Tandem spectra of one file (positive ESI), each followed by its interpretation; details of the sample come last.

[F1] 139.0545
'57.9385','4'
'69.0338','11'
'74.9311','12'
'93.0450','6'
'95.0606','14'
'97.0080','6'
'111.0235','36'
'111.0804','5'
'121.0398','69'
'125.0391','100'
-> Mass differences fit C2H4 to 111.0235. No formula scored well. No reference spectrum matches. RT 24.9 min.

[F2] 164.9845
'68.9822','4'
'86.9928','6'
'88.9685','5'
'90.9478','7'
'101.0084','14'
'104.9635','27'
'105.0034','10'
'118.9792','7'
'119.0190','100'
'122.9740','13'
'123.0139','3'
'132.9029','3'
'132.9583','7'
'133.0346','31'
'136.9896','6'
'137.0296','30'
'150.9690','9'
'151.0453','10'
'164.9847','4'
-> Reads as inorganic or metal-containing ion. This scan alone may not settle the call. RT 24.9 min.

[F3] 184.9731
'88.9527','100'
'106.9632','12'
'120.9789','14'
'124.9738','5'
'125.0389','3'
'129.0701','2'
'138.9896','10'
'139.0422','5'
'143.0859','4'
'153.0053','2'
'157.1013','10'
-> Reads as inorganic or metal-containing ion. RT 24.9 min.

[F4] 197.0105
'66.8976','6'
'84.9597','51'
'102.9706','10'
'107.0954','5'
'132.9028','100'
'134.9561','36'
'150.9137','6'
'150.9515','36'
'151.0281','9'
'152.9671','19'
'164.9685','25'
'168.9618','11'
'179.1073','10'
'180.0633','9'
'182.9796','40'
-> Reads as inorganic or metal-containing ion. RT 25.0 min.

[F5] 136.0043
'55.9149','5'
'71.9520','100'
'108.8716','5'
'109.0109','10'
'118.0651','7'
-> Reads as inorganic or metal-containing ion. This scan alone may not settle the call. RT 25.0 min.

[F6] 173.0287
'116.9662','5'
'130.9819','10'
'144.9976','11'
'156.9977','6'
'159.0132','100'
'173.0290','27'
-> Mass differences fit C2H4 to 144.9976, C3H6 to 130.9819. No formula scored well. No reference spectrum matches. RT 25.0 min.

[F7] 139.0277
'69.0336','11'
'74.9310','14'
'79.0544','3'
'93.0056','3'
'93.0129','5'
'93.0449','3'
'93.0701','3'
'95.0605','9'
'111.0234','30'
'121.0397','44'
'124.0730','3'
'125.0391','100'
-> Fragments with one fitting formula: 69.0336 C4H5O+. No formula scored well. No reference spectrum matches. RT 25.0 min.

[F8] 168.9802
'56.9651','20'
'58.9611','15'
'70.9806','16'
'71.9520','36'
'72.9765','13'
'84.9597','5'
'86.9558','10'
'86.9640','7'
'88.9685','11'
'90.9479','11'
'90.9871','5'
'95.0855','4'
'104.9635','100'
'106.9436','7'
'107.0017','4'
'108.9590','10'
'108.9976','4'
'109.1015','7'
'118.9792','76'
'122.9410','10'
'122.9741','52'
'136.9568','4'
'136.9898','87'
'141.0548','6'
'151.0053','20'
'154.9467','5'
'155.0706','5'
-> Reads as inorganic or metal-containing ion. RT 25.0 min.

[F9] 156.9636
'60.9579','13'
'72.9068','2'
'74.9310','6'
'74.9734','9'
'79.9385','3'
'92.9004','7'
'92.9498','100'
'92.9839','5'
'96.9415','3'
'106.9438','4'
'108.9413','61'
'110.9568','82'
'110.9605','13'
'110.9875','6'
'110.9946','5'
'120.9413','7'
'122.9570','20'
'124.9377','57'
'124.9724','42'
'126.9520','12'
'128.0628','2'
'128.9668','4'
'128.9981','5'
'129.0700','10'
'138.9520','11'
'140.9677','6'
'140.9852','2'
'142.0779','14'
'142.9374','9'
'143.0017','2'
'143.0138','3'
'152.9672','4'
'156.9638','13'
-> Reads as inorganic or metal-containing ion. RT 25.0 min.

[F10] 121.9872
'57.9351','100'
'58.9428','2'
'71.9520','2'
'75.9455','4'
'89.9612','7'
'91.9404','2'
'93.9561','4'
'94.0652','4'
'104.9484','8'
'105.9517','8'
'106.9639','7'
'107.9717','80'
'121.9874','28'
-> Reads as inorganic or metal-containing ion. RT 25.0 min.

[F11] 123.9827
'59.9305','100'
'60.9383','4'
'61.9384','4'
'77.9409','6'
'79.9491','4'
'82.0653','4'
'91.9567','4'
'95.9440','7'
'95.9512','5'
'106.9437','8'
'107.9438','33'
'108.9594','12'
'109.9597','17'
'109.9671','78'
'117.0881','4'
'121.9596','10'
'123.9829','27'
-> Reads as inorganic or metal-containing ion. RT 25.0 min.

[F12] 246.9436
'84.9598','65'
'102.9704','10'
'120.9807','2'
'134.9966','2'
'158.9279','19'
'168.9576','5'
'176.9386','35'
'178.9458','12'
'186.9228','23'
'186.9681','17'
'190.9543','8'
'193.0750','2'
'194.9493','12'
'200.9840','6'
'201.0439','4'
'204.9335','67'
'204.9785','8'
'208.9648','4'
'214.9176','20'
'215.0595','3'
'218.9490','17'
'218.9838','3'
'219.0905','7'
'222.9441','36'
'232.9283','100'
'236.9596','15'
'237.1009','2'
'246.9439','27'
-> Reads as inorganic or metal-containing ion. RT 25.0 min.

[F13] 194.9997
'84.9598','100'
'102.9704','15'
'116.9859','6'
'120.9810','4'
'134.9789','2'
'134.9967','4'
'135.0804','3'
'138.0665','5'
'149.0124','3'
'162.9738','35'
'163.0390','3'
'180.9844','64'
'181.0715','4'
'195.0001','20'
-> Reads as inorganic or metal-containing ion. RT 25.0 min.

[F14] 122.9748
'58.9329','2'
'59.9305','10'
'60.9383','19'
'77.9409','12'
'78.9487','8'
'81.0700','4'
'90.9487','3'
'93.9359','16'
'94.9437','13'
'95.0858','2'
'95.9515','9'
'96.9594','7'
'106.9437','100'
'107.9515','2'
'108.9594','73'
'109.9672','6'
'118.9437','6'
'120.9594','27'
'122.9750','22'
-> Reads as inorganic or metal-containing ion. RT 25.0 min.

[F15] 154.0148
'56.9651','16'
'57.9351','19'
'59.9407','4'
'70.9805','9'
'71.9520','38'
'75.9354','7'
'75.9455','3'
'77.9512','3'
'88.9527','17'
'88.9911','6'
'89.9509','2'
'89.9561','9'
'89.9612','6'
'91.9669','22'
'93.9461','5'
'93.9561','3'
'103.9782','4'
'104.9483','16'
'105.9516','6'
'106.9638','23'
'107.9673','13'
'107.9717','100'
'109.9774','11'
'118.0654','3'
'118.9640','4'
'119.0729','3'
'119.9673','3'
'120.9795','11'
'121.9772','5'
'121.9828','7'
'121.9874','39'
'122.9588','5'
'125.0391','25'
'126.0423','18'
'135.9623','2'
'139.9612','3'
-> Reads as inorganic or metal-containing ion. RT 25.0 min.

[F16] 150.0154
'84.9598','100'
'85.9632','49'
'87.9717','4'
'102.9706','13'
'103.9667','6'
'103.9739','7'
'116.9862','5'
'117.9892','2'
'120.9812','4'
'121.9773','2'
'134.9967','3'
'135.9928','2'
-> Reads as inorganic or metal-containing ion. RT 25.0 min.

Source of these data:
Acquired on: Q Exactive HF
Preparation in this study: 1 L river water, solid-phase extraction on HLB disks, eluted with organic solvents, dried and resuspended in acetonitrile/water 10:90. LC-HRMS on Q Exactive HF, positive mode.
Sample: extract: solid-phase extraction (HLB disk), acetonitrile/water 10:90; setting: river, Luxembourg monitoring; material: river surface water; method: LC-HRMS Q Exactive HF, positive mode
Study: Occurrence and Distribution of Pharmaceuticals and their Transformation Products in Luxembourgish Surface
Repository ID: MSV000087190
